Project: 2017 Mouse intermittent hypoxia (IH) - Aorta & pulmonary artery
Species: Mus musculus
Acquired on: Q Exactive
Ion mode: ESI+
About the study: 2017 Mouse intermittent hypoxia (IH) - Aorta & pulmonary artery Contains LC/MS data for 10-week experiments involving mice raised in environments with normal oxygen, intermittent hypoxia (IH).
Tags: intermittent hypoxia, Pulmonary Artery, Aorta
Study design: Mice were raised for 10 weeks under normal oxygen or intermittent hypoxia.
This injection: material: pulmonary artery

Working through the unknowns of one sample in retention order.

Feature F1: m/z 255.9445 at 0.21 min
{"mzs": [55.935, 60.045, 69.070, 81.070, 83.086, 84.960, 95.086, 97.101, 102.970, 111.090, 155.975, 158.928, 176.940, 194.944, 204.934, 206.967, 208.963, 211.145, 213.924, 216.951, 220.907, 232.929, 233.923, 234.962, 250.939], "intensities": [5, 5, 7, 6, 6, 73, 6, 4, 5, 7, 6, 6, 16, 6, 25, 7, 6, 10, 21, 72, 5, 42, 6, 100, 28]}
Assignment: Reads as inorganic or metal-containing ion.

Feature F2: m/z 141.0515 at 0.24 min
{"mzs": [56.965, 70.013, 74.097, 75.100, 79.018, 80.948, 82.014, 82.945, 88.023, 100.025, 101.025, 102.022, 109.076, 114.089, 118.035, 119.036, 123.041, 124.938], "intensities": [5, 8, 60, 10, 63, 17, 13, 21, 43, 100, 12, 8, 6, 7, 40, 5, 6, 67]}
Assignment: No annotation.

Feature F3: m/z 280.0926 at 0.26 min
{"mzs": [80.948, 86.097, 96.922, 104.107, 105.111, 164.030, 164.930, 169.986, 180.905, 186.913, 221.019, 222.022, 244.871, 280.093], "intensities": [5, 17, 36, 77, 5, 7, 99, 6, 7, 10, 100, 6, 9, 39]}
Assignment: [M+Na]+ of C8H20NO6P; best candidate, uncertain: Glycero-3-phosphocholine, C[N+](C)(C)CCOP(=O)([O-])OCC(O)CO. Likely class: Glycerophospholipids. This ion alone may not settle the call.
Annotated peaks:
86.097 = C5H12N+
104.107 = C5H14NO+
221.019 = C5H11NaO6P+ loss of C3H9N
280.093 = C8H20NNaO6P+ precursor

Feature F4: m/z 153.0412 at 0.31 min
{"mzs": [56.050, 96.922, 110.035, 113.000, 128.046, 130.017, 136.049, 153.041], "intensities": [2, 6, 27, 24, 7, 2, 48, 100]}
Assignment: Ion C5H5N4O2+, likely [M+H]+ of C5H4N4O2; structure open.

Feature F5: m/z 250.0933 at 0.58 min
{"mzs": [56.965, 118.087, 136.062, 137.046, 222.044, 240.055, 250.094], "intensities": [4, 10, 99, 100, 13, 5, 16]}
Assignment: Small ions: 118.087 C5H12NO2+.

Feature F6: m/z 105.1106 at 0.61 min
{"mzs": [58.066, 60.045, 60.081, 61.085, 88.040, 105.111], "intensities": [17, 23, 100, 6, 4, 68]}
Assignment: Not annotated.

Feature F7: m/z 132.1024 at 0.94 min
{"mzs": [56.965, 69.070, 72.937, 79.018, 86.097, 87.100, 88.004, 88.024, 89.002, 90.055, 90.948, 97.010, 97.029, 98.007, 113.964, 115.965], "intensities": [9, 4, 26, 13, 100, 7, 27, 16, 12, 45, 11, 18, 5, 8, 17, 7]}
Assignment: [M+H]+ of C6H13NO2; a weak lead is Leucine, CC(C)CC(N)C(=O)O or something close to it. Likely class: Carboxylic acids and derivatives.
Annotated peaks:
69.070 = C5H9+ loss of CH5NO2
86.097 = C5H12N+ loss of CH2O2
90.055 = C3H8NO2+ loss of C3H6
Ranked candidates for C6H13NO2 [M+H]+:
Leucine, CC(C)CC(N)C(=O)O (0.62)
Isoleucine, CCC(C)C(N)C(=O)O (0.05)
other (0.33)

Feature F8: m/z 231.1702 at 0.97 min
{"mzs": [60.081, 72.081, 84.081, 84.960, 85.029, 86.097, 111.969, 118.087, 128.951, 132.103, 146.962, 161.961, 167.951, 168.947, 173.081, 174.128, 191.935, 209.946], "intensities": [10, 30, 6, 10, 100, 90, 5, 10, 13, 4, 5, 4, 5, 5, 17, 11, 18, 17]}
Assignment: Ion C11H23N2O3+, likely [M+H]+ of C11H22N2O3; structure open. Likely class: Carboxylic acids and derivatives.
Annotated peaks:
60.081 = C3H10N+
72.081 = C4H10N+
84.081 = C5H10N+
85.029 = C4H5O2+
86.097 = C5H12N+
118.087 = C5H12NO2+
132.103 = C6H14NO2+ loss of C5H9NO
Ranked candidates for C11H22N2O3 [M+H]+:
Leucylvaline, CC(C)CC(N)C(=O)NC(C(=O)O)C(C)C (0.21)
other (0.79)
